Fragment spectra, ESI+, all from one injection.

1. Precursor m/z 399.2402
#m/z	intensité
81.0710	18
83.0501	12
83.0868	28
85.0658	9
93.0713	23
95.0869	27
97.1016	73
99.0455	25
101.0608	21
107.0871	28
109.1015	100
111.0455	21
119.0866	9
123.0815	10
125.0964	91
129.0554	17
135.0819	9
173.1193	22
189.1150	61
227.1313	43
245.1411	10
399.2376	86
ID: Fragments with one fitting formula: 129.0554 C6H9O3+, 125.0964 C8H13O+, 123.0815 C8H11O+, 109.1015 C8H13+, 97.1016 C7H13+. No confident formula. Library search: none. tR 4.3 min.

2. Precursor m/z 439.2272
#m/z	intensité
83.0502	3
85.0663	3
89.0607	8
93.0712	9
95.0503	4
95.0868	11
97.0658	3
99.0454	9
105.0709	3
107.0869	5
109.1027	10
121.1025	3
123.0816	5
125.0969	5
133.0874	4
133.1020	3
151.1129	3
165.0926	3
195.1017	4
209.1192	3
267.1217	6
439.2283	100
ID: Fragments with one fitting formula: 133.1020 C10H13+, 125.0969 C8H13O+. No confident formula. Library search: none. tR 4.3 min.

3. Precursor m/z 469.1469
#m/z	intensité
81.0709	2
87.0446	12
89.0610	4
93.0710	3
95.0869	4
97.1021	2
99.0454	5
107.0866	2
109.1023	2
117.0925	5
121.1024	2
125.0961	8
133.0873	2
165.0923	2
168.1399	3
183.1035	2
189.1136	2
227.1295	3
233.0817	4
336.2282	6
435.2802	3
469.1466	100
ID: C23H26NaO9+; most likely C23H26O9 as [M+Na]+. No structure assigned. Another ion of the same compound would help confirm this. tR 4.3 min.
Peaks:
  81.0709 = C6H9+
  87.0446 = C4H7O2+
  93.0710 = C7H9+
  97.1021 = C7H13+
  107.0866 = C8H11+
  109.1023 = C8H13+
  121.1024 = C9H13+
  125.0961 = C8H13O+
  165.0923 = C10H13O2+
  233.0817 = C13H13O4+
  469.1466 = precursor

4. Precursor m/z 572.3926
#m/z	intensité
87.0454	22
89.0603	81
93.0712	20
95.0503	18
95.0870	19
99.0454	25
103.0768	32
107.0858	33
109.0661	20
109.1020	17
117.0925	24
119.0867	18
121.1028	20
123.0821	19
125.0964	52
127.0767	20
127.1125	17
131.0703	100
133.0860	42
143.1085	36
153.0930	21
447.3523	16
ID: Fragments with one fitting formula: 133.0860 C6H13O3+, 127.1125 C8H15O+, 125.0964 C8H13O+, 109.1020 C8H13+, 107.0858 C8H11+, 89.0603 C4H9O2+. Possible markers: 133.0860 (polyethylene glycol unit), 89.0603 (polyethylene glycol unit). No confident formula. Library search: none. tR 4.3 min.

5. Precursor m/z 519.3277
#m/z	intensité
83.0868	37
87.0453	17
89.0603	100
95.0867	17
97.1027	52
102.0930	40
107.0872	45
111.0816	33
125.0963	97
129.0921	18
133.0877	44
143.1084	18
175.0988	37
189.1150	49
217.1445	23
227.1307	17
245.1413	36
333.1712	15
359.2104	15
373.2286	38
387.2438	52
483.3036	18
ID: Fragments with one fitting formula: 125.0963 C8H13O+, 89.0603 C4H9O2+. Possible markers: 89.0603 (polyethylene glycol unit). No confident formula. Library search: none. tR 4.3 min.

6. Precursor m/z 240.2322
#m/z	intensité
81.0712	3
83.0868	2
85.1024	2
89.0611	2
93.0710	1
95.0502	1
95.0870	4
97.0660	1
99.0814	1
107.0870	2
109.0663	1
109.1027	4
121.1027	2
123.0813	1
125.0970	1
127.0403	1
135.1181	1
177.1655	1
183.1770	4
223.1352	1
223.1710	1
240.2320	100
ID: Ion formula probably C15H30NO+. tR 4.3 min.

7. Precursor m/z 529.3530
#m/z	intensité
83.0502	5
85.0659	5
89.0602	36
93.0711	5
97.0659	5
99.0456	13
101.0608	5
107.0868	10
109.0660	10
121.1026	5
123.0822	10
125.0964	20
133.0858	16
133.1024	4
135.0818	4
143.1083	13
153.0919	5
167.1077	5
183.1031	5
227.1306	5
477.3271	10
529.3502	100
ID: Fragments with one fitting formula: 167.1077 C10H15O2+, 153.0919 C9H13O2+, 125.0964 C8H13O+, 89.0602 C4H9O2+. Possible markers: 89.0602 (polyethylene glycol unit). No confident formula. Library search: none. tR 4.3 min.

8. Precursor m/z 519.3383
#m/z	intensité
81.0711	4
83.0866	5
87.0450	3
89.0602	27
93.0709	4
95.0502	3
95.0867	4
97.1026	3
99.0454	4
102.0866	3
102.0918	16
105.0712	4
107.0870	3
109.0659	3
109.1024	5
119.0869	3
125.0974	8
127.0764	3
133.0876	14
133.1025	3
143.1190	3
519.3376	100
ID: Fragments with one fitting formula: 127.0764 C7H11O2+, 102.0918 C5H12NO+, 89.0602 C4H9O2+. Possible markers: 89.0602 (polyethylene glycol unit). No confident formula. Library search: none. tR 4.3 min.

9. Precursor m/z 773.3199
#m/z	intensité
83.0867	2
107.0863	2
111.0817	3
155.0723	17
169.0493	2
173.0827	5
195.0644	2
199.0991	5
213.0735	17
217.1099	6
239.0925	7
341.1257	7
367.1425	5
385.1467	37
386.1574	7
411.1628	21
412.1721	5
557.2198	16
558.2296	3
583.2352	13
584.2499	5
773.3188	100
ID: Ion formula probably C34H54NaO18+. tR 4.3 min.
Possible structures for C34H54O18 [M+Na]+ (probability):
  O=C(CCCCC(=O)OCCOC(=O)CCCCC(=O)OCCOC(=O)CCCCC(=O)OCCOC(=O)CCCCC(=O)OCCO)OCCO (in silico) 0.10
  not listed 0.90
Peaks:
  107.0863 = C8H11+
  169.0493 = C8H9O4+
  213.0735 = C8H14NaO5+
  239.0925 = C12H15O5+
  385.1467 = C16H26NaO9+
  386.1574 = C18H26O9+•
  411.1628 = C18H28NaO9+
  557.2198 = C24H38NaO13+
  583.2352 = C26H40NaO13+
  584.2499 = C28H40O13+•
  773.3188 = precursor

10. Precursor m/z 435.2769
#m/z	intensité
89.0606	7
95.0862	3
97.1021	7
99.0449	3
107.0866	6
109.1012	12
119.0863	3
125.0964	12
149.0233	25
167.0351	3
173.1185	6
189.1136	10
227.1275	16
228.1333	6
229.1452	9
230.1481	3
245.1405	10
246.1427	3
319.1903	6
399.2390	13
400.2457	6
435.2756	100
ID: C21H40NO8+; most likely C21H36O8 as [M+NH4]+. No structure assigned. What was isolated is the M+1 isotope of that ion. tR 4.3 min.

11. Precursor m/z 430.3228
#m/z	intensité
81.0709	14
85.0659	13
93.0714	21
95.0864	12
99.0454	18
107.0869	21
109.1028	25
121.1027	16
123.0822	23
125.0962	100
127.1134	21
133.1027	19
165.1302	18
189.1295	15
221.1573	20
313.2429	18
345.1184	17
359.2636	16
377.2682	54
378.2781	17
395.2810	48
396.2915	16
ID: Fragments with one fitting formula: 125.0962 C8H13O+, 95.0864 C7H11+. No confident formula. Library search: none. tR 4.3 min.

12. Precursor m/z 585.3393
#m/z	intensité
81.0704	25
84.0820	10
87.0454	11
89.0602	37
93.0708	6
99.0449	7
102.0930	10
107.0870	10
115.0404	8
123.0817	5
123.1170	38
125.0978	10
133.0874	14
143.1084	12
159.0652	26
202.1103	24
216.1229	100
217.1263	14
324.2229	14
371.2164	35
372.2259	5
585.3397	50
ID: Ion formula probably C29H49N2O10+. tR 4.4 min.
Peaks:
  81.0704 = C6H9+
  84.0820 = C5H10N+
  89.0602 = C4H9O2+
  93.0708 = C7H9+
  99.0449 = C5H7O2+
  123.0817 = C8H11O+
  123.1170 = C9H15+
  159.0652 = C7H11O4+
  202.1103 = C12H14N2O+•
  216.1229 = C10H18NO4+
  585.3397 = precursor

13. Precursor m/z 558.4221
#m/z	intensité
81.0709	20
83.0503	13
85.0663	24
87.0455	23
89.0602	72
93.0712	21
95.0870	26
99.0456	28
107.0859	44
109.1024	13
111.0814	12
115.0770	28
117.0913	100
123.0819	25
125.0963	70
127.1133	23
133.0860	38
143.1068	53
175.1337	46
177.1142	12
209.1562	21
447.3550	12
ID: C27H60NO10+; most likely C27H56O10 as [M+NH4]+. No structure assigned. A better scan would help confirm this. tR 4.3 min.
Possible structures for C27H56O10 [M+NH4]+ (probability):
  PPG (9), CC(O)COC(C)COC(C)COC(C)COC(C)COC(C)COC(C)COC(C)COC(C)CO 0.16
  not listed 0.84
Peaks:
  81.0709 = C6H9+
  89.0602 = C4H9O2+
  107.0859 = C8H11+
  111.0814 = C7H11O+
  117.0913 = C6H13O2+
  125.0963 = C8H13O+
  133.0860 = C6H13O3+
  143.1068 = C8H15O2+
  175.1337 = C9H19O3+
  177.1142 = C11H15NO+•

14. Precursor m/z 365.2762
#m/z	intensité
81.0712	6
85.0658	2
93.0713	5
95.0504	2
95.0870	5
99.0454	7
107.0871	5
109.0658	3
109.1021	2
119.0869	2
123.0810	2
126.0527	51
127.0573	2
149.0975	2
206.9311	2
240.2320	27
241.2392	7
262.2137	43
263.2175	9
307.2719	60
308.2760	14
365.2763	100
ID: [M+Na]+ of C19H38N2O3; probably Lauramidopropyl betaine, CCCCCCCCCCCC(=O)NCCC[N+](C)(C)CC(=O)[O-] or a near isomer. Another ion of the same compound would help confirm this. tR 4.3 min.
Peaks:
  109.0658 = C7H9O+
  126.0527 = C4H9NNaO2+
  240.2320 = C15H30NO+
  262.2137 = C15H29NNaO+
  307.2719 = C17H36N2NaO+ (loss of C2H2O2)
  365.2763 = precursor

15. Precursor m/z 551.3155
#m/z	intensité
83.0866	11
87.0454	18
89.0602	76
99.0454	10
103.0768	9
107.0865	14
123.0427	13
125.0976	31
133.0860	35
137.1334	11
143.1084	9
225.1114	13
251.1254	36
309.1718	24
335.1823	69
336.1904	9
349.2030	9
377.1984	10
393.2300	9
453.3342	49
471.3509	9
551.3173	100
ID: Mass differences fit HPO3 to 471.3509. Fragments with one fitting formula: 137.1334 C10H17+, 133.0860 C6H13O3+, 107.0865 C8H11+, 89.0602 C4H9O2+. Possible markers: 133.0860 (polyethylene glycol unit), 89.0602 (polyethylene glycol unit). No confident formula. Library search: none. tR 4.3 min.

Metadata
Listed for the study as a whole: Homo sapiens, environmental samples
Instrument: Orbitrap (Q-Exactive)
Preparation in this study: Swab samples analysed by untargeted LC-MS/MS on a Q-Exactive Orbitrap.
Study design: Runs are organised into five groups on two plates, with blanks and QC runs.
Material: swab
MassIVE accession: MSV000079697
